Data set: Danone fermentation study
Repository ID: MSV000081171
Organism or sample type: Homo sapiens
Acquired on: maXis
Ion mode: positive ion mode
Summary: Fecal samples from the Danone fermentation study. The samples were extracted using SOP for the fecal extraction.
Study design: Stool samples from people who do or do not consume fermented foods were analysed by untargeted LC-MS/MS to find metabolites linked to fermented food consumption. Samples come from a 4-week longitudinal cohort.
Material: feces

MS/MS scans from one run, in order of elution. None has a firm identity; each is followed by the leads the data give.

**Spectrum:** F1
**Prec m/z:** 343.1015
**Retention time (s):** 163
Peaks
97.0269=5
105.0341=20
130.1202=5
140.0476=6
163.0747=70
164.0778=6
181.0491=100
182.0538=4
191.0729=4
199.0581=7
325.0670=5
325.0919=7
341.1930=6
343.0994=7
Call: [M+H-H2O]+ of C15H20O10; a weak lead is COc1cc(C(=O)OCC2OC(O)C(O)C(O)C2O)cc(OC)c1O or something close to it. (p = 0.51).
Peaks: 343.0994 precursor; 325.0919 C15H17O8+ (loss of H2O); 181.0491 C9H9O4+; 163.0747 C10H11O2+; 105.0341 C7H5O+
Candidates, with the chance of each: COc1cc(C(=O)OCC2OC(O)C(O)C(O)C2O)cc(OC)c1O as [M+H-H2O]+ 51%; Benzoic acid + 1O, 2MeO, O-Hex, COc1cc(C(=O)OC2OC(CO)C(O)C(O)C2O)cc(OC)c1O as [M+H-H2O]+ 9%; COc1cc2cc(OC)c1OC1OC(COC2=O)C(O)C(O)C1O as [M+H]+ 3%; other 37%

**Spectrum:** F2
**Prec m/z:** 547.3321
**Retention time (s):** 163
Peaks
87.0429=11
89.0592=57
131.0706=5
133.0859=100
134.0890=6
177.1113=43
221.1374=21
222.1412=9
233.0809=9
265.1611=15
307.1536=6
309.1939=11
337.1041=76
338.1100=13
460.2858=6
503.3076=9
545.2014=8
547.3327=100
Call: [M+H]+ of C24H50O13; best candidate, uncertain: dodecaethylene glycol, OCCOCCOCCOCCOCCOCCOCCOCCOCCOCCOCCOCCO. This scan alone may not settle the call. (p = 0.55).
Peaks: 547.3327 precursor; 503.3076 C22H47O12+ (loss of C2H4O); 233.0809 C13H13O4+; 221.1374 C10H21O5+; 177.1113 C8H17O4+; 133.0859 C6H13O3+; 131.0706 C6H11O3+; 89.0592 C4H9O2+
Candidates for C24H50O13 [M+H]+, with the chance of each: dodecaethylene glycol, OCCOCCOCCOCCOCCOCCOCCOCCOCCOCCOCCOCCO 55%; other 45%

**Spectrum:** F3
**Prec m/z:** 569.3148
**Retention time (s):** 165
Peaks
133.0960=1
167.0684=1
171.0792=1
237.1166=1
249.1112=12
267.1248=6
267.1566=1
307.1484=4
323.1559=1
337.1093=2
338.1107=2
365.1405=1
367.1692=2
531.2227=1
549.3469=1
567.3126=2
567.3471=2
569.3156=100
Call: Ion formula probably C24H50NaO13+. This ion alone may not settle the call.

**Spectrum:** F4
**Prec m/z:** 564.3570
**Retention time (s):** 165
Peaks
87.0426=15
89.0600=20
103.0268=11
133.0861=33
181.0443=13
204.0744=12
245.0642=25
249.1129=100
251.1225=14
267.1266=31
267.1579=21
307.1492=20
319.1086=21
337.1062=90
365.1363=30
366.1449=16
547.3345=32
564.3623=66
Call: Low-mass fragments fit 133.0861 C6H13O3+, 89.0600 C4H9O2+. Often a marker: 133.0861 (polyethylene glycol unit), 89.0600 (polyethylene glycol unit); isomers are possible.

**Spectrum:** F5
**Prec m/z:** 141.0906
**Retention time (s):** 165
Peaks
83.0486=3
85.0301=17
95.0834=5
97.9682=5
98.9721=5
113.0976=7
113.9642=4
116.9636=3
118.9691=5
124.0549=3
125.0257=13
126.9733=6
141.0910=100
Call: The ion is C8H13O2+. This scan alone may not settle the call.

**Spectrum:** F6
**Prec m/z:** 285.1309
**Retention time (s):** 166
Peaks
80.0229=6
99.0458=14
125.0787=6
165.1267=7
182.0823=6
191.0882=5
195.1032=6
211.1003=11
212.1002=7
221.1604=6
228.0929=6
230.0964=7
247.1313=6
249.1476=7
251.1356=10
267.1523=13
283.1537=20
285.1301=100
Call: Not annotated.

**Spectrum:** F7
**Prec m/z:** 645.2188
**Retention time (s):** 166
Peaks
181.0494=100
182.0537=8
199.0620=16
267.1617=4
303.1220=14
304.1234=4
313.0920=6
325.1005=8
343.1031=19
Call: Ion formula probably C32H37O14+. (p = 0.76).
Peaks: 343.1031 C15H19O9+; 313.0920 C14H17O8+; 303.1220 C17H19O5+; 181.0494 C9H9O4+

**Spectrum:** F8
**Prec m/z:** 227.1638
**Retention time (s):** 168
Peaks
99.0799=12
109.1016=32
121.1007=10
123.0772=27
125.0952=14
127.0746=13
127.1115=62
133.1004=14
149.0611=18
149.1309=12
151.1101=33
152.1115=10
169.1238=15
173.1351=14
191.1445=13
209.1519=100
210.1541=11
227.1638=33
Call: The ion is C13H23O3+. This scan alone may not settle the call.

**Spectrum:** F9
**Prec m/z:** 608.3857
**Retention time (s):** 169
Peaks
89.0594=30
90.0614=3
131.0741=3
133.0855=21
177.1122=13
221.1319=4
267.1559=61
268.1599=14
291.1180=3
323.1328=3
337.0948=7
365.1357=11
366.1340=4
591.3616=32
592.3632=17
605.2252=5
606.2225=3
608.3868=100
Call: The ion is C26H58NO14+. This scan alone may not settle the call.

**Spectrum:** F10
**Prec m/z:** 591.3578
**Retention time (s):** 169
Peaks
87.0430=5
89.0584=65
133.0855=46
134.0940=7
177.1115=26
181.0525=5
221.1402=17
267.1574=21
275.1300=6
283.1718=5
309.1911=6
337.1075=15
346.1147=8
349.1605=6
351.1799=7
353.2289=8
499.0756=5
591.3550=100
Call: The ion is C26H55O14+. This scan alone may not settle the call.

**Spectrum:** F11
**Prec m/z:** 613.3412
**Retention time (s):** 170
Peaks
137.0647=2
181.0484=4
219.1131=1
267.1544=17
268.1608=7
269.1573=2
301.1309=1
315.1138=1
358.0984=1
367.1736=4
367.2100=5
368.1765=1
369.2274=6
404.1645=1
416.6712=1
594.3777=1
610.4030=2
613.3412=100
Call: The ion is C26H54NaO14+. This ion alone may not settle the call.

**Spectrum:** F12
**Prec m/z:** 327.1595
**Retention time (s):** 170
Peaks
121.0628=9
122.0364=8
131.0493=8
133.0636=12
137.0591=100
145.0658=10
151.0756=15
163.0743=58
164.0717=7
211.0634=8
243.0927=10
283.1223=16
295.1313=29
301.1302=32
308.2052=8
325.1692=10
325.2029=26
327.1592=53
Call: The ion is C20H23O4+. This scan alone may not settle the call. (p = 0.97).
Peaks: 327.1592 precursor; 295.1313 C19H19O3+ (loss of CH4O); 163.0743 C10H11O2+; 151.0756 C9H11O2+; 137.0591 C8H9O2+; 131.0493 C9H7O+
Candidates for C20H26O6 [M+H-2H2O]+, with the chance of each: Secoisolariciresinol, COc1cc(CC(CO)C(CO)Cc2ccc(O)c(OC)c2)ccc1O 23%; other 77%

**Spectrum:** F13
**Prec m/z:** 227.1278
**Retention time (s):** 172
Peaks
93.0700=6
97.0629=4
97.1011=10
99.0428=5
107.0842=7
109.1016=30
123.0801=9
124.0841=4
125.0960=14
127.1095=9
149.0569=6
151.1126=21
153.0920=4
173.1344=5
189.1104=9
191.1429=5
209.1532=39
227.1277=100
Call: The ion is C12H19O4+. This scan alone may not settle the call.

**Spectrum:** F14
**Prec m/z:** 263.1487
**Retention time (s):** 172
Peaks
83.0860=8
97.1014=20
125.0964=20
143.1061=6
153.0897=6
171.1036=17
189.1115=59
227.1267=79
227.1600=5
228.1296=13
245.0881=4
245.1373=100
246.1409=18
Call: Likely the lipid MG 9:1;O2 (C12H22O6, [M+H]+). (p = 0.75).
Peaks: 245.1373 C12H21O5+ (loss of H2O); 227.1267 C12H19O4+ (loss of 2 H2O); 189.1115 C9H17O4+ (loss of C3H6O2); 143.1061 C8H15O2+; 125.0964 C8H13O+; 97.1014 C7H13+; 83.0860 C6H11+

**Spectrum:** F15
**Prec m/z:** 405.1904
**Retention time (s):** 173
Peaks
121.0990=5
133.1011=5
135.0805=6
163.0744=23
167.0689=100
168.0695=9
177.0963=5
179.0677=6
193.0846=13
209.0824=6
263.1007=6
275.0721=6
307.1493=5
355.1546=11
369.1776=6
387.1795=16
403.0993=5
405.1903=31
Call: C22H29O7+; most likely C22H28O7 as [M+H]+. No structure assigned.

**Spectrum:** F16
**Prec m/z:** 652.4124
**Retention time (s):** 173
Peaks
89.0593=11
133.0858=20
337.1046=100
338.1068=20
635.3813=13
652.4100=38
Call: Ion formula probably C28H62NO15+.

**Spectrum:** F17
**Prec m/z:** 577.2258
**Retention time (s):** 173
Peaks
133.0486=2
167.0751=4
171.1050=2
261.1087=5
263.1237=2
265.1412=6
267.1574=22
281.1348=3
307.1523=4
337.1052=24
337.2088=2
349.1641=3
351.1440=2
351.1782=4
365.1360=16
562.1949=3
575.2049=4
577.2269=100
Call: Ion formula probably C27H38NaO12+. This scan alone may not settle the call. (p = 0.82).
Peaks: 577.2269 precursor; 365.1360 C20H22NaO5+; 351.1440 C18H23O7+; 349.1641 C19H25O6+; 337.1052 C18H18NaO5+; 281.1348 C13H22NaO5+; 265.1412 C13H22NaO4+; 263.1237 C13H20NaO4+; 261.1087 C13H18NaO4+; 133.0486 C5H9O4+

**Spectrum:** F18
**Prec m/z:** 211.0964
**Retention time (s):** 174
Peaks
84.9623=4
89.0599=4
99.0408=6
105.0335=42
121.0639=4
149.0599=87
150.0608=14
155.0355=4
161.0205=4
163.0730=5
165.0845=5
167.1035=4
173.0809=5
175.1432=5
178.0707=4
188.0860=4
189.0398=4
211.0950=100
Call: C11H15O4+; most likely C11H14O4 as [M+H]+. No structure assigned. (p = 0.74).
Peaks: 211.0950 precursor; 173.0809 C8H13O4+ (loss of C3H2); 149.0599 C9H9O2+ (loss of C2H6O2); 121.0639 C8H9O+ (loss of C3H6O3); 105.0335 C7H5O+; 89.0599 C4H9O2+
Candidates for C11H14O4 [M+H]+, with the chance of each: 2-(2-Hydroxyethoxy)ethyl benzoate, O=C(OCCOCCO)c1ccccc1 10%; other 90%

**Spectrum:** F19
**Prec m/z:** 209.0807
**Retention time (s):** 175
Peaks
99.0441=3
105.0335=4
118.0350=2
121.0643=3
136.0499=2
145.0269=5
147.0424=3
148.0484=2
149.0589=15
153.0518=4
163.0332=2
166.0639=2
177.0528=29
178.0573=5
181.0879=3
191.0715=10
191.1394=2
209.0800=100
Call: The ion is C11H13O4+. This scan alone may not settle the call.

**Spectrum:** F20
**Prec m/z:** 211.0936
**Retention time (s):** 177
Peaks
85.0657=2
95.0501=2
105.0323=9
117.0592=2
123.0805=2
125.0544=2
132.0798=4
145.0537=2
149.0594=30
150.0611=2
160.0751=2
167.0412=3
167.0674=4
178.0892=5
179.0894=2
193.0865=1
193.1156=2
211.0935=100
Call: Ion formula probably C9H16NaO4+. This scan alone may not settle the call.

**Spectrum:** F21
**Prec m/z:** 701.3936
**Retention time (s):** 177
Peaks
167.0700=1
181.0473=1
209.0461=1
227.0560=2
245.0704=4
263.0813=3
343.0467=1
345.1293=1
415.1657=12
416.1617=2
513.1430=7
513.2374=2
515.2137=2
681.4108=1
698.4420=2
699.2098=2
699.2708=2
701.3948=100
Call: Ion formula probably C30H62NaO16+. This ion alone may not settle the call.

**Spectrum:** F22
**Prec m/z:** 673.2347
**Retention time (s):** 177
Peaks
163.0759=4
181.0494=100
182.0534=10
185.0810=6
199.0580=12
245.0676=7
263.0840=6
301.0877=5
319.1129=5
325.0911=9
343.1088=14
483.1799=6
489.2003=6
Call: Ion formula probably C30H41O17+. This ion alone may not settle the call. (p = 0.76).
Peaks: 325.0911 C15H17O8+; 319.1129 C24H15O+; 263.0840 C21H11+; 185.0810 C9H13O4+; 181.0494 C9H9O4+; 163.0759 C10H11O2+

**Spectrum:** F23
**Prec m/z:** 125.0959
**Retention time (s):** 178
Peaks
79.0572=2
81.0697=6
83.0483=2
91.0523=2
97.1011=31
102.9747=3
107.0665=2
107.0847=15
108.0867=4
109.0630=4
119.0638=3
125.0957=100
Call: The ion is C8H13O+. This scan alone may not settle the call. (p = 0.98).
Peaks: 125.0957 precursor; 107.0847 C8H11+ (loss of H2O); 97.1011 C7H13+ (loss of CO); 83.0483 C5H7O+ (loss of C3H6); 81.0697 C6H9+ (loss of C2H4O)
Candidates for C8H12O [M+H]+, with the chance of each: 2,5,5-trimethylcyclopent-2-en-1-one, CC1=CCC(C)(C)C1=O 4%; 2,3-Dimethyl-2-cyclohexen-1-one, CC1=C(C)C(=O)CCC1 3%; 3,5-dimethylhexa-2,4-dienal, CC(C)=CC(C)=CC=O 3%; CC1=C(C=O)C(C)CC1 (in silico) 3%; other 87%

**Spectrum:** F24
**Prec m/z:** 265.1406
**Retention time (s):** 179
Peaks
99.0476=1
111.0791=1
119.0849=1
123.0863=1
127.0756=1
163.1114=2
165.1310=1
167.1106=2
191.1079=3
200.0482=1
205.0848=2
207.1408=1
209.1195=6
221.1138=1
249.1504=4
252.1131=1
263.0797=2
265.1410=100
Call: Ion formula probably C13H22NaO4+. This scan alone may not settle the call.

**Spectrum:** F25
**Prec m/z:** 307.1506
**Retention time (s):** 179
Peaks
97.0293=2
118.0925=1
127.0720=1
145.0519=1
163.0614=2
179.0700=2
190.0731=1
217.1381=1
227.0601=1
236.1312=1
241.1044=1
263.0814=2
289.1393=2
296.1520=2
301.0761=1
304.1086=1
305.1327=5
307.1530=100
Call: Ion formula probably C15H24NaO5+. This scan alone may not settle the call.
